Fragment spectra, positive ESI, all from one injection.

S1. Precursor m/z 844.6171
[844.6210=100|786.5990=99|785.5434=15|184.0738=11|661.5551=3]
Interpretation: Ion C48H88NNaO7P+, likely [M+Na]+ of C48H88NO7P; structure open. Confidence 0.82. Retention 7.8 min.
Peak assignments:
  844.6210 C48H88NNaO7P+ precursor
  786.5990 C48H83O6P+•
  785.5434 C45H79NaO7P+ (loss of C3H9N)

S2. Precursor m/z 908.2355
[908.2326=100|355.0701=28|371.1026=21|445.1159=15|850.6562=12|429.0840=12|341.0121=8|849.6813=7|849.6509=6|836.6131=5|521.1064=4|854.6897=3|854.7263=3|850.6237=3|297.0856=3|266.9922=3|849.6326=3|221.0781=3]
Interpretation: Reads as siloxane background ion. This scan alone may not settle the call. Confidence 0.93. Retention 7.8 min.

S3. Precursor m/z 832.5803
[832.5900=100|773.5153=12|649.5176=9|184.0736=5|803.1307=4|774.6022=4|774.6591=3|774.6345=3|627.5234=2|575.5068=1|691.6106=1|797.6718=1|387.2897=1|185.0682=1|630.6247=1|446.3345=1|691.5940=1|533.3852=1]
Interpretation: A weak lead: PC 40:7, C48H82NO8P, [M+H]+. Confidence 0.70. Retention 7.9 min.
Peak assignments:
  832.5900 C48H83NO8P+ precursor
  773.5153 C45H74O8P+ (loss of C3H9N)
  575.5068 C37H67O4+
  387.2897 C25H39O3+
  184.0736 C5H15NO4P+

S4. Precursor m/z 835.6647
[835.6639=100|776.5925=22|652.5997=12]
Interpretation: Ion C47H93N2NaO6P+, likely [M+Na]+ of C47H93N2O6P; structure open. Confidence 0.75. Retention 8.0 min.
Peak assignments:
  835.6639 C47H93N2NaO6P+ precursor
  776.5925 C44H84NNaO6P+ (loss of C3H9N)

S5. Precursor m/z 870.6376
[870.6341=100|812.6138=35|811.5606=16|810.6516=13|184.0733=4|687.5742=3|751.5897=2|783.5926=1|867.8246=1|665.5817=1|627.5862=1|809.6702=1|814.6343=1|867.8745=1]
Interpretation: Likely the lipid PC O-42:6 (C50H90NO7P, [M+Na]+). Confidence 0.84. Retention 8.1 min.
Peak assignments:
  870.6341 C50H90NNaO7P+ precursor
  812.6138 C50H85O6P+•
  811.5606 C47H81NaO7P+ (loss of C3H9N)

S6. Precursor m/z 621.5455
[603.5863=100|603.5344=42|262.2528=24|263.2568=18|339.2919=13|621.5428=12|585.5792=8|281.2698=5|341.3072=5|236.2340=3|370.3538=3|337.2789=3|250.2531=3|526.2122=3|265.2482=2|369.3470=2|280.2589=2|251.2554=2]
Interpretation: Ion formula probably C39H73O5+. Some main peaks are unassigned, so the spectrum may be mixed. Retention 8.1 min.

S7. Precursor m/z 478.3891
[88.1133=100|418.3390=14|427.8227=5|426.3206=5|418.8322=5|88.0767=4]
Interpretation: Candidate ion formulas, none certain: C29H52NO4+ 0.66. Top candidate: [M+H]+ of C29H51NO4. If C29H52NO4+: main product ions: 88.1133 C5H14N+, 88.0767 C4H10NO+. Retention 8.2 min.

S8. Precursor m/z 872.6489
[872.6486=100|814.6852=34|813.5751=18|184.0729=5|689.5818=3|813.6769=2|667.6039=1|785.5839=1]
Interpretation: Ion formula C50H92NNaO7P+; adduct and structure open. Retention 8.3 min.

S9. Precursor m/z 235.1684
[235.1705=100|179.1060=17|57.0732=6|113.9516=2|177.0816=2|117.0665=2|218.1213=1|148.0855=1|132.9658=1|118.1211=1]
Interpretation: Ion formula probably C15H23O2+. Retention 8.3 min.

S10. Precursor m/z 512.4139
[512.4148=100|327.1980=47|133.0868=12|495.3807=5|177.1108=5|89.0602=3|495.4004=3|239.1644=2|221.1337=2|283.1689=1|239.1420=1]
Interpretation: Low-mass fragments fit 133.0868 C6H13O3+, 89.0602 C4H9O2+. Commonly read as 133.0868 (polyethylene glycol unit), though other structures fit. Retention 8.4 min.

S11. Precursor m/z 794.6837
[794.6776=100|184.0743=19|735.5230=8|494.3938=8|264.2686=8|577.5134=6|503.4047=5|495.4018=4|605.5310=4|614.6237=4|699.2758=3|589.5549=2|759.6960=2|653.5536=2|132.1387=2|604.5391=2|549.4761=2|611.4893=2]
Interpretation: Neutral losses: C6H12O6 to 614.6237. Low-mass fragments fit 132.1387 C7H18NO+. Retention 8.4 min.

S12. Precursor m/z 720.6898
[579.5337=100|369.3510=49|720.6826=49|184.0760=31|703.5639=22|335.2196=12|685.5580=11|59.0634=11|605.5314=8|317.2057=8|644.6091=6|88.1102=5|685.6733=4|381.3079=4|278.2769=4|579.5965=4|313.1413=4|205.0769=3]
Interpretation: Candidate ion formulas, none certain: C46H90NO4+ 0.22. Retention 8.6 min.

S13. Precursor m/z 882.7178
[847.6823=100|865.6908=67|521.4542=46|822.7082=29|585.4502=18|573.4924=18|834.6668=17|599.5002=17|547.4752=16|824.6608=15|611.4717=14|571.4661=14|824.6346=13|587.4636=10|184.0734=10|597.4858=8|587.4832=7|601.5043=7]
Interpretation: Ion formula probably C53H97NNaO7+. This ion alone may not settle the call. Confidence 0.87. Retention 8.6 min.
Peak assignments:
  865.6908 C53H94NaO7+ (loss of NH3)
  822.7082 C52H95NaO5+•
  601.5043 C35H69O7+
  599.5002 C37H68NaO4+
  587.4636 C35H64NaO5+
  573.4924 C37H65O4+
  547.4752 C35H63O4+
  521.4542 C31H62NaO4+
  184.0734 C10H11NNaO+

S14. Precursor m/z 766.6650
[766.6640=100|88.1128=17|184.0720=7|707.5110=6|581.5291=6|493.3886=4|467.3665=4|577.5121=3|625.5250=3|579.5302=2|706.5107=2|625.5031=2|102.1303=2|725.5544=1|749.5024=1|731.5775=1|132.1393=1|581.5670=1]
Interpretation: Low-mass fragments fit 132.1393 C7H18NO+, 88.1128 C5H14N+. Retention 8.8 min.

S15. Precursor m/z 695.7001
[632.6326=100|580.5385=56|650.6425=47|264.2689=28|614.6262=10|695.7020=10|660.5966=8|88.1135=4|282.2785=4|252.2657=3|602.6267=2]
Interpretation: Ion formula probably C44H91N2O3+. Confidence 0.69. Retention 8.9 min.
Peak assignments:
  695.7020 C44H91N2O3+ precursor
  650.6425 C42H84NO3+ (loss of C2H7N)
  632.6326 C42H82NO2+ (loss of C2H9NO)
  614.6262 C42H80NO+ (loss of C2H11NO2)
  264.2689 C18H34N+

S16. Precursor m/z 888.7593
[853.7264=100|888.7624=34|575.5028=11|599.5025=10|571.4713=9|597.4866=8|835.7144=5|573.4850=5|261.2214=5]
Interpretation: Ion C55H102NO7+, likely [M+NH4]+ of C55H98O7; structure open. Likely class: Glycerolipids. Confidence 0.99. Retention 8.9 min.
Peak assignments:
  888.7624 C55H102NO7+ precursor
  853.7264 C55H97O6+ (loss of H2O + NH3)
  599.5025 C39H67O4+
  575.5028 C37H67O4+
  571.4713 C37H63O4+
  261.2214 C18H29O+

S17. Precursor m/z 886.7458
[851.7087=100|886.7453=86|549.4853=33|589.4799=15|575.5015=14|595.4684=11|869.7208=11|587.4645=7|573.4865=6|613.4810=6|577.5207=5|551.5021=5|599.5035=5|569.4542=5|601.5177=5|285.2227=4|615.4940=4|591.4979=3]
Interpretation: Neutral losses: NH3 to 869.7208, H2O + NH3 to 851.7087. Retention 9.0 min.

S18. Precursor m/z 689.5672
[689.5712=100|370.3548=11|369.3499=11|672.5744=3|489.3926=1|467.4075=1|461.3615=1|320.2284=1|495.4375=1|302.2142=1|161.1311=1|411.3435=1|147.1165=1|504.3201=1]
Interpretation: Ion formula C41H78NaO6+; adduct and structure open. This ion alone may not settle the call. Retention 9.1 min.

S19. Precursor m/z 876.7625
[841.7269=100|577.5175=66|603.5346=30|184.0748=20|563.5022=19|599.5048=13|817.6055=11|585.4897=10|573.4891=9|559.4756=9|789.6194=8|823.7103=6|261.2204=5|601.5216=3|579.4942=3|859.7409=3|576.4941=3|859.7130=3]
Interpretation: Ion formula probably C54H102NO7+. Retention 9.1 min.
Peak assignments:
  841.7269 C54H97O6+ (loss of H2O + NH3)
  603.5346 C39H71O4+
  577.5175 C37H69O4+
  573.4891 C37H65O4+
  563.5022 C36H67O4+
  559.4756 C36H63O4+

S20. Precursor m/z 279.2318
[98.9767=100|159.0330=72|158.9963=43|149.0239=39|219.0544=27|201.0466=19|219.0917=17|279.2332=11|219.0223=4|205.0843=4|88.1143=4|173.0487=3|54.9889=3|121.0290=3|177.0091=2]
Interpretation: Ion formula probably C18H31O2+. The call may need more than this one scan. Some main peaks are unassigned, so the spectrum may be mixed. Retention 9.2 min.

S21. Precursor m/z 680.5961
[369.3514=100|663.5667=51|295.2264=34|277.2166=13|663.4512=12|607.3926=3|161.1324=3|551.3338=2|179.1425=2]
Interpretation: Tentatively CCCc1oc(CCCCCCCCC(=O)OC2CCC3(C)C(=CCC4C3CCC3(C)C(C(C)CCCC(C)C)CCC43)C2)c(C)c1C or a related isomer (C45H74O3, [M+NH4]+). Confidence 0.53. Retention 9.4 min.
Ranked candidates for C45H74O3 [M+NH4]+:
  14% CCCCCc1oc(CCCCCCC(=O)OC2CCC3(C)C(=CCC4C3CCC3(C)C(C(C)CCCC(C)C)CCC43)C2)c(C)c1C
  10% CCCc1oc(CCCCCCCCC(=O)OC2CCC3(C)C(=CCC4C3CCC3(C)C(C(C)CCCC(C)C)CCC43)C2)c(C)c1C
  76% something else
Peak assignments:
  369.3514 C27H45+
  295.2264 C18H31O3+
  277.2166 C18H29O2+

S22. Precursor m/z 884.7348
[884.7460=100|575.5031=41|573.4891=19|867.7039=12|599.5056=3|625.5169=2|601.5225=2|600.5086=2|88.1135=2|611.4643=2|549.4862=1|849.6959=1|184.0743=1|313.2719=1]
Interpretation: Ion formula probably C55H98NO7+. Retention 9.5 min.
Peak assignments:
  884.7460 C55H98NO7+ precursor
  601.5225 C39H69O4+
  599.5056 C39H67O4+
  575.5031 C37H67O4+
  573.4891 C37H65O4+

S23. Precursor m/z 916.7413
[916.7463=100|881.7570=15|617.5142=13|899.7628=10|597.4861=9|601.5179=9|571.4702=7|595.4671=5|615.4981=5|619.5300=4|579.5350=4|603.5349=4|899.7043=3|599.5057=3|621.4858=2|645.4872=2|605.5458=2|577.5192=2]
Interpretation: Ion formula C59H98NO6+; adduct and structure open. Likely class: Glycerolipids. Confidence 0.97. Retention 9.6 min.
Peak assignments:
  916.7463 C59H98NO6+ precursor
  645.4872 C43H65O4+
  621.4858 C41H65O4+
  619.5300 C39H71O5+
  617.5142 C39H69O5+
  615.4981 C39H67O5+
  603.5349 C39H71O4+
  601.5179 C39H69O4+
  599.5057 C39H67O4+
  597.4861 C39H65O4+
  579.5350 C37H71O4+
  577.5192 C37H69O4+
  571.4702 C37H63O4+

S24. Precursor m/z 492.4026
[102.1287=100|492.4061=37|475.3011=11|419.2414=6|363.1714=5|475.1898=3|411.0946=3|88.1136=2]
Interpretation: Candidate ion formulas, none certain: C30H54NO4+ 0.24. Low-mass fragments fit 102.1287 C6H16N+. Retention 9.8 min.

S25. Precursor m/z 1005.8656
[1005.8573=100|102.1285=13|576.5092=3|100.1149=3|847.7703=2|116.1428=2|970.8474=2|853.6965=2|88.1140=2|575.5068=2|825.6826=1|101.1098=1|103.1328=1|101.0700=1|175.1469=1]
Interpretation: Low-mass fragments fit 116.1428 C7H18N+, 102.1285 C6H16N+. Retention 10.1 min.

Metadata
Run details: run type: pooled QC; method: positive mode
Dataset: Metabolomics Workbench ST000674 - GNPS - Bmal1-ethanol based diet and liver injury
